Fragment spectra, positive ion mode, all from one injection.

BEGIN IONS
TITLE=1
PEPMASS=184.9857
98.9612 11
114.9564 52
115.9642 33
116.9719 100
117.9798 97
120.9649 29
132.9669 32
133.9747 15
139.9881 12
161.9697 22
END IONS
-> Likely inorganic or metal-containing ion. RT 12.6 min.

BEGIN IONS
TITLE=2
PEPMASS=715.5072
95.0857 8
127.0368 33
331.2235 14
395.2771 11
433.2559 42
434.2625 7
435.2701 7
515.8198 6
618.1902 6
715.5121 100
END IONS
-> Low-mass fragments fit 95.0857 C7H11+. Formula: undetermined. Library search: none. RT 12.6 min.

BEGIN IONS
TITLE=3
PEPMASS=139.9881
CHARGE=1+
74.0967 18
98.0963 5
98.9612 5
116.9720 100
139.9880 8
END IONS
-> Likely inorganic or metal-containing ion. A better scan would help confirm this. RT 12.6 min.

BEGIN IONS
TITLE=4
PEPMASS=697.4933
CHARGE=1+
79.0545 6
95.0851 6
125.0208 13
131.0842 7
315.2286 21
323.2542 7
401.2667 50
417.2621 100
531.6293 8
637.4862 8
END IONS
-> Low-mass fragments fit 95.0851 C7H11+, 79.0545 C6H7+. Formula: undetermined. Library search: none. RT 12.6 min.

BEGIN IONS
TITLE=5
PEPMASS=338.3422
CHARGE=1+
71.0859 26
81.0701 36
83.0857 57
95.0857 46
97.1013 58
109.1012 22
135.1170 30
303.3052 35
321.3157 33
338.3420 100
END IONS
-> Likely formula C22H43NO ([M+H]+, ion C22H44NO+). Class: Fatty Acyls. RT 12.7 min.
Annotated peaks: m/z 338.3420 C22H44NO+ precursor | m/z 321.3157 C22H41O+ | m/z 303.3052 C22H39+ | m/z 109.1012 C8H13+ | m/z 97.1013 C7H13+ | m/z 95.0857 C7H11+ | m/z 83.0857 C6H11+ | m/z 81.0701 C6H9+ | m/z 71.0859 C5H11+

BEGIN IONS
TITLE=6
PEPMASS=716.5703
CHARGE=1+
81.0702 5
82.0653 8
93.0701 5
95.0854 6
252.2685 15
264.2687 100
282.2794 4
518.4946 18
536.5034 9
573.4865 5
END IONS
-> Probably HexCer 34:1;O3, C40H77NO9, as [M+H]+. RT 12.7 min.
Annotated peaks: m/z 573.4865 C37H65O4+ | m/z 536.5034 C34H66NO3+ | m/z 518.4946 C34H64NO2+ | m/z 282.2794 C18H36NO+ | m/z 264.2687 C18H34N+ | m/z 252.2685 C17H34N+ | m/z 95.0854 C7H11+ | m/z 93.0701 C7H9+ | m/z 82.0653 C5H8N+ | m/z 81.0702 C6H9+

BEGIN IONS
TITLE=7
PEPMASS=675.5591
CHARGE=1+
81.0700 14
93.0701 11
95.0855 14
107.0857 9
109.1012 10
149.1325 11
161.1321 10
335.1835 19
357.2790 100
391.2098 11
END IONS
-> Likely formula C42H74O6 ([M+H]+, ion C42H75O6+). A better scan would help confirm this. RT 12.8 min.
Annotated peaks: m/z 357.2790 C24H37O2+ | m/z 161.1321 C12H17+ | m/z 149.1325 C11H17+ | m/z 109.1012 C8H13+ | m/z 107.0857 C8H11+ | m/z 95.0855 C7H11+ | m/z 93.0701 C7H9+ | m/z 81.0700 C6H9+

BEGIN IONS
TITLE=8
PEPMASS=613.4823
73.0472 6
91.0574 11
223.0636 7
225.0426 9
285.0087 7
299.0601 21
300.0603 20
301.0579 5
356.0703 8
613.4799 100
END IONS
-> Likely siloxane background ion. RT 12.8 min.

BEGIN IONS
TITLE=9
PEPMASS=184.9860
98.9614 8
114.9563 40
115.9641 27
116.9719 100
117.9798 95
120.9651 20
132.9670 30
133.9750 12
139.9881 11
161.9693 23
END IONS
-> Likely inorganic or metal-containing ion. RT 12.8 min.

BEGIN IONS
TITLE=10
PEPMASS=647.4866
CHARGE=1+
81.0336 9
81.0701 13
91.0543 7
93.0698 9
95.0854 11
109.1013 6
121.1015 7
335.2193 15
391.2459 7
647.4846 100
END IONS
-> Low-mass fragments fit 109.1013 C8H13+, 95.0854 C7H11+, 93.0698 C7H9+, 91.0543 C7H7+, 81.0701 C6H9+, 81.0336 C5H5O+. Commonly read as 91.0543 (benzyl or tropylium), though other structures fit. Ranked ion formulas (unconfirmed): C37H68NaO7+ (score 0.23, explains 95%). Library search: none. RT 12.9 min.

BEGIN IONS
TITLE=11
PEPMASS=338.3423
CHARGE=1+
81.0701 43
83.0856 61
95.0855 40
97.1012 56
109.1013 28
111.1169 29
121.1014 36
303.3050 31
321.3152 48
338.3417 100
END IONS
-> Likely formula C22H43NO ([M+H]+, ion C22H44NO+). Class: Fatty Acyls. RT 12.9 min.
Annotated peaks: m/z 338.3417 C22H44NO+ precursor | m/z 321.3152 C22H41O+ | m/z 303.3050 C22H39+ | m/z 111.1169 C8H15+ | m/z 109.1013 C8H13+ | m/z 97.1012 C7H13+ | m/z 95.0855 C7H11+ | m/z 83.0856 C6H11+ | m/z 81.0701 C6H9+

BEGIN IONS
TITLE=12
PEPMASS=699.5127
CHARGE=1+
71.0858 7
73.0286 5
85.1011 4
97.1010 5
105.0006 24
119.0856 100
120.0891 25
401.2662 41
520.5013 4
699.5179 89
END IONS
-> Low-mass fragments fit 119.0856 C9H11+, 97.1010 C7H13+, 73.0286 C3H5O2+, 71.0858 C5H11+. Formula: undetermined. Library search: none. RT 13.1 min.

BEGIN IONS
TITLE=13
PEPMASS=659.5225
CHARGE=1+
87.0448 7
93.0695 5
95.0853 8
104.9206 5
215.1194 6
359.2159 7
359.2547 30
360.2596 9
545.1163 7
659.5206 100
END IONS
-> Best ion formula, uncertain: C39H72NaO6+. RT 13.1 min.
Annotated peaks: m/z 659.5206 C39H72NaO6+ precursor | m/z 359.2547 C21H36NaO3+ | m/z 95.0853 C7H11+ | m/z 93.0695 C7H9+ | m/z 87.0448 C4H7O2+

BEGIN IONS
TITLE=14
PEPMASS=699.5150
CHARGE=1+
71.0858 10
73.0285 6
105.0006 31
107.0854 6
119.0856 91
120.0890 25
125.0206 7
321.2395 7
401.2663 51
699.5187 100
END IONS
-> Low-mass fragments fit 119.0856 C9H11+, 107.0854 C8H11+, 73.0285 C3H5O2+, 71.0858 C5H11+. Formula: undetermined. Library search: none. RT 13.1 min.

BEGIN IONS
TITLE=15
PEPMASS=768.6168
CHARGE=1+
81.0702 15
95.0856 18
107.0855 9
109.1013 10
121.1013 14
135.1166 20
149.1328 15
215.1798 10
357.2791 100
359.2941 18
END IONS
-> Tentatively CC(CCC(=O)O)C1CCC2C3CCC4CC(OC(=O)CCC(C)C5CCC6C7C(O)CC8CC(O)CCC8(C)C7CCC56C)CCC4(C)C3CCC12C or a related isomer (C48H78O6, [M+NH4]+). Class: Steroids and steroid derivatives. RT 13.1 min.
Ranked candidates for C48H78O6 [M+NH4]+: CC(CCC(=O)O)C1CCC2C3CCC4CC(OC(=O)CCC(C)C5CCC6C7C(O)CC8CC(O)CCC8(C)C7CCC56C)CCC4(C)C3CCC12C, p=0.06 | CC(CCC(=O)O)C1CCC2C3CCC4CC(OC(=O)CCC(C)C5CCC6C7CC(O)C8CC(O)CCC8(C)C7CCC56C)CCC4(C)C3CCC12C, p=0.05 | CC(CCC(=O)OC1CCC2(C)C(C1)CC(O)C1C2CCC2(C)C(C(C)CCC(=O)O)CCC12)C1CCC2C3C(O)CC4CCCCC4(C)C3CCC12C, p=0.04 | something else, p=0.85
Annotated peaks: m/z 359.2941 C24H39O2+ | m/z 357.2791 C24H37O2+ | m/z 215.1798 C16H23+ | m/z 149.1328 C11H17+ | m/z 109.1013 C8H13+ | m/z 107.0855 C8H11+ | m/z 95.0856 C7H11+ | m/z 81.0702 C6H9+

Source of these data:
Organisms in the study include: Homo sapiens, Solanum lycopersicum
Mass spectrometer: Q Exactive
Study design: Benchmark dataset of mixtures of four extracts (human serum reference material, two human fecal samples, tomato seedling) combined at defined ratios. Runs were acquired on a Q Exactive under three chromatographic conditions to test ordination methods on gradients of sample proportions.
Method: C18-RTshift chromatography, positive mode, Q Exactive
Material: mixture of extracts
Extract: 70/30 methanol/water, SPE
Group: mixture percent fecal 1_fecal 2_tomato_serum: 40_20_20_20
Title: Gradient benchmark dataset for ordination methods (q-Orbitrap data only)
